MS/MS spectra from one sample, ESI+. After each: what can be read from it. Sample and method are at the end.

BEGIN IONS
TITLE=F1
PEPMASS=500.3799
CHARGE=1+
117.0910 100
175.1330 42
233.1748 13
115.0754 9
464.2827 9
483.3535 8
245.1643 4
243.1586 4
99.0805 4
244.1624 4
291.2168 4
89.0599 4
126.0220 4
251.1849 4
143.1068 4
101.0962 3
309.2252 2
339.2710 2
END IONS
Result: Likely PPG (8), CC(O)COC(C)COC(C)COC(C)COC(C)COC(C)COC(C)COC(C)CO (C24H50O9, [M+NH4]+). RT = 7.7 min.
Chance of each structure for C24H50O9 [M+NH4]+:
- PPG (8), CC(O)COC(C)COC(C)COC(C)COC(C)COC(C)COC(C)COC(C)CO 0.75
- OCCCOCCCOCCCOCCCOCCCOCCCOCCCOCCCO 0.05
- CC(O)COC(C)COC(C)COC(C)COCC(C)OCC(C)OCC(C)OCC(C)O 0.04
- none of these 0.16
Peak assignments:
- 115.0754 = C6H11O2+
- 117.0910 = C6H13O2+
- 175.1330 = C9H19O3+
- 233.1748 = C12H25O4+
- 243.1586 = C13H23O4+
- 483.3535 = C24H51O9+

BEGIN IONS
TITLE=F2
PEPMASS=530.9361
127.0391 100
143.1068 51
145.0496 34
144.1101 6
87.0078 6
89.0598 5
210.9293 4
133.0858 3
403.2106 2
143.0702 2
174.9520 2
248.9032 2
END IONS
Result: Small ions: 145.0496 C6H9O4+, 143.1068 C8H15O2+, 127.0391 C6H7O3+, 89.0598 C4H9O2+, 87.0078 C3H3O3+. No formula scored well. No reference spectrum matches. RT = 7.7 min

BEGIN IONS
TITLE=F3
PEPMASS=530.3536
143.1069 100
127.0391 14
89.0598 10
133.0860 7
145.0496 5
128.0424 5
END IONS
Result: [M+NH4]+ of C24H48O11; best candidate, uncertain: CCCCCC(=O)OCCOCCOCCOCCOCCOCCOCCOCCOCCO. RT = 7.7 min.
Chance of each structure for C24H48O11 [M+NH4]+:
- CCCCCC(=O)OCCOCCOCCOCCOCCOCCOCCOCCOCCO 0.66
- none of these 0.34
Peak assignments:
- 89.0598 = C4H9O2+
- 127.0391 = C6H7O3+
- 133.0860 = C6H13O3+
- 143.1069 = C8H15O2+
- 145.0496 = C6H9O4+

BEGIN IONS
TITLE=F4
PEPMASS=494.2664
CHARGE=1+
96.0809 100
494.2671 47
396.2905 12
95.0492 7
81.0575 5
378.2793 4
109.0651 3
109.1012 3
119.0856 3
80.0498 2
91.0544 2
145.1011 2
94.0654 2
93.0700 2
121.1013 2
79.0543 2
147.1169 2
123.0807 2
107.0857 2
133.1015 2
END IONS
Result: Precursor loses H3PO4 to 396.2905. Tentative formulas, best first: C26H41NO6P+ (95% of fragment height). If right, neutral C26H40NO6P, [M+H]+. If C26H41NO6P+: peaks explained: 396.2905 C26H38NO2+, 96.0809 C6H10N+, 95.0492 C6H7O+. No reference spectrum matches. RT = 7.7 min

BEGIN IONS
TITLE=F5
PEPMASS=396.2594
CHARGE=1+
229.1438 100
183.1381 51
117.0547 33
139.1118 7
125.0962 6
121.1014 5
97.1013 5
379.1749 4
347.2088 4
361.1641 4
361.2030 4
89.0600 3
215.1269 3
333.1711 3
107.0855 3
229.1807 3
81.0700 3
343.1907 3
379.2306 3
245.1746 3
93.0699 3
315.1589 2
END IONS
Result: Ion formula C18H38NO8+; adduct and structure open. Some main peaks are unassigned, so the spectrum may be mixed. RT = 7.7 min

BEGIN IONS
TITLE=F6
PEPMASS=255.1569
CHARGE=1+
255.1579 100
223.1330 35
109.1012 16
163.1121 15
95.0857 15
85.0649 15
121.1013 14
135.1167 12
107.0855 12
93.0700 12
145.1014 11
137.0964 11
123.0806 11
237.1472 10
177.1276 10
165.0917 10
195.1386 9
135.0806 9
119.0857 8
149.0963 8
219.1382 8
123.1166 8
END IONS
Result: Likely formula C12H24O4 ([M+Na]+, ion C12H24NaO4+). This ion alone may not settle the call. RT = 7.8 min.
Peak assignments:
- 85.0649 = C5H9O+
- 93.0700 = C7H9+
- 95.0857 = C7H11+
- 107.0855 = C8H11+
- 109.1012 = C8H13+
- 119.0857 = C9H11+
- 121.1013 = C9H13+
- 123.0806 = C8H11O+
- 123.1166 = C9H15+
- 135.0806 = C9H11O+
- 135.1167 = C10H15+
- 137.0964 = C9H13O+
- 145.1014 = C11H13+
- 149.0963 = C10H13O+
- 163.1121 = C11H15O+
- 177.1276 = C12H17O+
- 195.1386 = C12H19O2+
- 237.1472 = C12H22NaO3+
- 255.1579 = C12H24NaO4+ precursor

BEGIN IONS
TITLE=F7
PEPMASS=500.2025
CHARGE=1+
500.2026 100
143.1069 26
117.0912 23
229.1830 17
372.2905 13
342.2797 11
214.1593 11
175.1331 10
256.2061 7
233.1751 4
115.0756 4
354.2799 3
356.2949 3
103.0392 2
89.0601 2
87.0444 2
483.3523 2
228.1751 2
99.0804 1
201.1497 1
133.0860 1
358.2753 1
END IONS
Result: Small ions: 143.1069 C8H15O2+, 117.0912 C6H13O2+, 115.0756 C6H11O2+, 103.0392 C4H7O3+, 99.0804 C6H11O+, 89.0601 C4H9O2+, 87.0444 C4H7O2+. Tentative formulas, best first: C25H30N3O8+ (73% of fragment height). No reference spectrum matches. RT = 7.8 min

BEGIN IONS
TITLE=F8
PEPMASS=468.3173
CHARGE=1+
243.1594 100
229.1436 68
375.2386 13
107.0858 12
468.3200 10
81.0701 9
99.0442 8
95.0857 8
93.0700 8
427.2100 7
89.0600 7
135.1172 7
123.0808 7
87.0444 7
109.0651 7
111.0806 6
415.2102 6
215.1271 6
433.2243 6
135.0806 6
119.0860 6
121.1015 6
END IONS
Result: Likely formula C22H42O9 ([M+NH4]+, ion C22H46NO9+). RT = 7.8 min.
Peak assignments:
- 81.0701 = C6H9+
- 87.0444 = C4H7O2+
- 89.0600 = C4H9O2+
- 93.0700 = C7H9+
- 95.0857 = C7H11+
- 99.0442 = C5H7O2+
- 107.0858 = C8H11+
- 109.0651 = C7H9O+
- 111.0806 = C7H11O+
- 119.0860 = C9H11+
- 121.1015 = C9H13+
- 123.0808 = C8H11O+
- 135.0806 = C9H11O+
- 135.1172 = C10H15+
- 215.1271 = C11H19O4+
- 229.1436 = C12H21O4+
- 243.1594 = C13H23O4+
- 375.2386 = C19H35O7+
- 468.3200 = C22H46NO9+ precursor

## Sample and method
Source given for the study: environmental samples
Acquired on: Q Exactive
Study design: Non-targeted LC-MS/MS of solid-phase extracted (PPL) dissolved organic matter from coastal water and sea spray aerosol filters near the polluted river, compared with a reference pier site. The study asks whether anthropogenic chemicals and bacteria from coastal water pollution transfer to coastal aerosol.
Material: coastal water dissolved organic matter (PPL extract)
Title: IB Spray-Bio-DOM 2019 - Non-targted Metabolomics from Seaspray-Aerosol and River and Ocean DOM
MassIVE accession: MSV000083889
